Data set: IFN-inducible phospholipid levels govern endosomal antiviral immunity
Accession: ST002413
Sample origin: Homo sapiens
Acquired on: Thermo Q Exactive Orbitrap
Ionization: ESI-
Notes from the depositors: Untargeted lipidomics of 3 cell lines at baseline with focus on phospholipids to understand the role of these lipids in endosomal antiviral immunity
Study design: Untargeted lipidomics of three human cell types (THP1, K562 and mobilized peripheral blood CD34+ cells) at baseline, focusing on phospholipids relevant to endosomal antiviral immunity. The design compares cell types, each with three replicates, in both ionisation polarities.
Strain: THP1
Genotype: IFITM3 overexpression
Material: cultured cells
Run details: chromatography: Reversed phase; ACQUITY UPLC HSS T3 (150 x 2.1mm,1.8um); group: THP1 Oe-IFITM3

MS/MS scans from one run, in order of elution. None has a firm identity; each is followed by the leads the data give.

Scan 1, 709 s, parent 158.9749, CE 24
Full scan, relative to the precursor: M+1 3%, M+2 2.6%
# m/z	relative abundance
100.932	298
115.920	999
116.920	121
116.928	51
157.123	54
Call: Reads as inorganic or metal-containing ion. Confidence 0.80.

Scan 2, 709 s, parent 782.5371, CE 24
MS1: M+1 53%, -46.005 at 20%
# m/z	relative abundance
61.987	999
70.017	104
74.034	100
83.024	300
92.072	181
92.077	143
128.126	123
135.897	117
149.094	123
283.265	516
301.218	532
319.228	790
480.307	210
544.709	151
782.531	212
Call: Ion formula C43H77NO9P-; adduct and structure open.

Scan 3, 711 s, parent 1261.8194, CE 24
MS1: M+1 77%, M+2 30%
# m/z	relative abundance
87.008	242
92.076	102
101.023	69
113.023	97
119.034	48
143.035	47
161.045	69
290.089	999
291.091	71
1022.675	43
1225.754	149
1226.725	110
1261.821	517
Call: Tentatively GM3 d18:1/24:1, CCCCCCCCC=CCCCCCCCCCCCCCC(=O)NC(COC1OC(CO)C(OC2OC(CO)C(O)C(OC3(C(=O)O)CC(O)C(NC(C)=O)C(C(O)C(O)CO)O3)C2O)C(O)C1O)C(O)C=CCCCCCCCCCCCCC or a related isomer (C65H118N2O21, [M-H]-). This scan alone may not settle the call. Confidence 0.51.
Candidates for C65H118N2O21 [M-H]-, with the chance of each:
  GM3 d18:1/24:1, CCCCCCCCC=CCCCCCCCCCCCCCC(=O)NC(COC1OC(CO)C(OC2OC(CO)C(O)C(OC3(C(=O)O)CC(O)C(NC(C)=O)C(C(O)C(O)CO)O3)C2O)C(O)C1O)C(O)C=CCCCCCCCCCCCCC, p=12%
  GM3 d20:1/22:1, CCCCCCCCC=CCCCCCCCCCCCC(=O)NC(COC1OC(CO)C(OC2OC(CO)C(O)C(OC3(C(=O)O)CC(O)C(NC(C)=O)C(C(O)C(O)CO)O3)C2O)C(O)C1O)C(O)C=CCCCCCCCCCCCCCCC, p=6%
  CCCCCCCCC=CCCCCCC(=O)NC(COC1OC(CO)C(OC2OC(CO)C(O)C(OC3(C(=O)O)CC(O)C(NC(C)=O)C(C(O)C(O)CO)O3)C2O)C(O)C1O)C(O)C=CCCCCCCCCCCCCCCCCCCCCC, p=4%
  CCCCCC=CC=CCCCCCCCCC(=O)NC(COC1OC(CO)C(OC2OC(CO)C(O)C(OC3(C(=O)O)CC(O)C(NC(C)=O)C(C(O)C(O)CO)O3)C2O)C(O)C1O)C(O)CCCCCCCCCCCCCCCCCCCCC, p=3%
  not listed, p=75%
Peak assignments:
  1261.821 = C65H117N2O21- (precursor)
  290.089 = C11H16NO8-
  143.035 = C6H7O4-

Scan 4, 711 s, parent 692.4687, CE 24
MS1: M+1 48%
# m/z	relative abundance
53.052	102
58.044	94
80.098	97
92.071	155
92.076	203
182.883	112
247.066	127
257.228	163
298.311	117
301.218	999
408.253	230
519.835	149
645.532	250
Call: Likely the lipid PE O-34:6 (C39H68NO7P, [M-H]-). Confidence 0.76.
Peak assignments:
  408.253 = C19H39NO6P-
  301.218 = C20H29O2-
  257.228 = C19H29-
  92.071 = C3H10NO2-

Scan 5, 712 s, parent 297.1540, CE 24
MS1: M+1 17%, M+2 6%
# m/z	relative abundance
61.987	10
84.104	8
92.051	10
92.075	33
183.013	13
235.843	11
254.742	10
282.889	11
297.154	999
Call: Ion formula C16H25O3S-; adduct and structure open. This scan alone may not settle the call.

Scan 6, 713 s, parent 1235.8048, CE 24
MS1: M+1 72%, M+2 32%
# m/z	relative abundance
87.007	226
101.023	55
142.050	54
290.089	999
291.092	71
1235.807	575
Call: Likely formula C63H116N2O21 ([M-H]-, ion C63H115N2O21-). Confidence 0.95.
Candidates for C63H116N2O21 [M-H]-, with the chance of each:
  GM3 d18:1/22:0, CCCCCCCCCCCCCC=CC(O)C(COC1OC(CO)C(OC2OC(CO)C(O)C(OC3(C(=O)O)CC(O)C(NC(C)=O)C(C(O)C(O)CO)O3)C2O)C(O)C1O)NC(=O)CCCCCCCCCCCCCCCCCCCCC, p=20%
  GM3 d20:0/20:1, CCCCCCCCC=CCCCCCCCCCC(=O)NC(COC1OC(CO)C(OC2OC(CO)C(O)C(OC3(C(=O)O)CC(O)C(NC(C)=O)C(C(O)C(O)CO)O3)C2O)C(O)C1O)C(O)CCCCCCCCCCCCCCCCC, p=15%
  CCCCCCCCCCCCCCCCCC=CC(O)C(COC1OC(CO)C(OC2OC(CO)C(O)C(OC3(C(=O)O)CC(O)C(NC(C)=O)C(C(O)C(O)CO)O3)C2O)C(O)C1O)NC(=O)CCCCCCCCCCCCCCCCC, p=4%
  CCCCCCCCCCCCCCCCCCCC=CC(O)C(COC1OC(CO)C(OC2OC(CO)C(O)C(OC3(C(=O)O)CC(O)C(NC(C)=O)C(C(O)C(O)CO)O3)C2O)C(O)C1O)NC(=O)CCCCCCCCCCCCCCC, p=4%
  CCCCCCCCCCCC=CC(O)C(COC1OC(CO)C(OC2OC(CO)C(O)C(OC3(C(=O)O)CC(O)C(NC(C)=O)C(C(O)C(O)CO)O3)C2O)C(O)C1O)NC(=O)CCCCCCCCCCCCCCCCCCCCCCC, p=3%
  not listed, p=54%
Peak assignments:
  1235.807 = C63H115N2O21- (precursor)
  290.089 = C11H16NO8-
  142.050 = C6H8NO3-

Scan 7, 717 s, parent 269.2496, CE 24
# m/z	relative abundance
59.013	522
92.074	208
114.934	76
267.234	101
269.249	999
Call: Ion formula probably C17H33O2-. The spectrum may be mixed.

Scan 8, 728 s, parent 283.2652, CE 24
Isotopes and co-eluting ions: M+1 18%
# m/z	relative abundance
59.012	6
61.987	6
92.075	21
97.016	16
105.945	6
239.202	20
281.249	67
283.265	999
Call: Ion formula C18H35O2-; adduct and structure open. Possibly formed in the source.

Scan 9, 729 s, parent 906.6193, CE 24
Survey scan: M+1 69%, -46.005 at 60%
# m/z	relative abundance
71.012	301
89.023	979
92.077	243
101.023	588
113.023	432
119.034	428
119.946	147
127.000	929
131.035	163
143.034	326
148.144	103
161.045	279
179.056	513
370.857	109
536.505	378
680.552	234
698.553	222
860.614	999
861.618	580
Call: Ion formula probably C47H88NO15-. Another ion of the same compound would help confirm this.

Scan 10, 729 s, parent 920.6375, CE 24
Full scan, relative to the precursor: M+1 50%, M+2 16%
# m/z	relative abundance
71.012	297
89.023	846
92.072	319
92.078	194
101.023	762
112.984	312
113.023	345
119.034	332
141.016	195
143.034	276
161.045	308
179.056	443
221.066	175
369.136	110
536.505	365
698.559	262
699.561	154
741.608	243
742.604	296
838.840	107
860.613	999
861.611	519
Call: Likely formula C46H87NO13 ([M+CH3COO]-, ion C48H90NO15-).

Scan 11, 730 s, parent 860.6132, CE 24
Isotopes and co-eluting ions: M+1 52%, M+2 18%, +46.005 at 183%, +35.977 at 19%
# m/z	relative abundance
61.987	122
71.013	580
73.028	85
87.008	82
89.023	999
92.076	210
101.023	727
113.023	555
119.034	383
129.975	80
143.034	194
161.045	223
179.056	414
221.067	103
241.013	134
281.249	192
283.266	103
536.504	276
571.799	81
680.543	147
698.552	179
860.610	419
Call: Ion formula probably C46H86NO13-.

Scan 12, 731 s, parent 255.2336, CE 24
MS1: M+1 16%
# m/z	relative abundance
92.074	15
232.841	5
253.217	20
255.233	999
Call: Ion formula probably C16H31O2-. Possibly formed in the source.

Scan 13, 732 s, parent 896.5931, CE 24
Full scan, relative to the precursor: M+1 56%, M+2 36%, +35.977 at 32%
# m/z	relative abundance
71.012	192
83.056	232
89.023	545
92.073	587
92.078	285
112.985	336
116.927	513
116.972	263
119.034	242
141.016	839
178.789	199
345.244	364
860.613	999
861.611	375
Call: Ion formula probably C46H87ClNO13-. Another ion of the same compound would help confirm this.

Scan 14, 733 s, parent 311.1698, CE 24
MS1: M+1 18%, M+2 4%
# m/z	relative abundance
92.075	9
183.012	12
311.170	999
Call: Likely formula C17H28O3S ([M-H]-, ion C17H27O3S-). This scan alone may not settle the call. Confidence 0.91.
Peak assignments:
  311.170 = C17H27O3S- (precursor)
  183.012 = C8H7O3S-

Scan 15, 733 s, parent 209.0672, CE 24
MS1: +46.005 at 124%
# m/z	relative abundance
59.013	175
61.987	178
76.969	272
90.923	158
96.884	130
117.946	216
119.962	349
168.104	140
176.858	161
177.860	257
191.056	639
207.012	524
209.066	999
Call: Losses from the precursor: H2O to 191.056. No confident formula. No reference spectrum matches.

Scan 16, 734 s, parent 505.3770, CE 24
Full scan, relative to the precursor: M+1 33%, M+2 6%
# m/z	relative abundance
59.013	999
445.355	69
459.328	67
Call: Candidate ion formulas, none certain: C28H49N4O4- 0.10. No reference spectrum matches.

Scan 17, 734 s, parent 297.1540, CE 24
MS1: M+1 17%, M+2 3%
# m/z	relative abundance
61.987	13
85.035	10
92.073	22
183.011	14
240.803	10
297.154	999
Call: Ion formula C16H25O3S-; adduct and structure open. This scan alone may not settle the call.

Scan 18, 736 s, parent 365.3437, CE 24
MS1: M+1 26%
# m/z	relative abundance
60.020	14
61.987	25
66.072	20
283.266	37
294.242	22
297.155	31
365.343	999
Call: Ion formula C24H45O2-; adduct and structure open. Possibly formed in the source.

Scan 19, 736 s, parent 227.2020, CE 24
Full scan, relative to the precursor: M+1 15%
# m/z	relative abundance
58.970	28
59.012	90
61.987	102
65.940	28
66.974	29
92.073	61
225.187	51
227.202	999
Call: Ion formula C14H27O2-; adduct and structure open. Possibly formed in the source.

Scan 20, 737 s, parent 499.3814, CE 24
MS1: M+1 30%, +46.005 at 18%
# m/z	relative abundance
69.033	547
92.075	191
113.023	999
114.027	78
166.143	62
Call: Likely formula C32H52O4 ([M-H]-, ion C32H51O4-).

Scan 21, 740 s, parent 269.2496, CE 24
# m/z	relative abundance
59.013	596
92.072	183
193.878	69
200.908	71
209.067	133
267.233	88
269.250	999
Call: Ion formula C17H33O2-; adduct and structure open. Possibly formed in the source. The spectrum may be mixed.

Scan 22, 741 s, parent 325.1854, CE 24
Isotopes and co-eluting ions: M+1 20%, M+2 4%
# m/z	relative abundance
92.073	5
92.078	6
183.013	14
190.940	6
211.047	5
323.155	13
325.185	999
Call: Likely formula C18H30O3S ([M-H]-, ion C18H29O3S-).
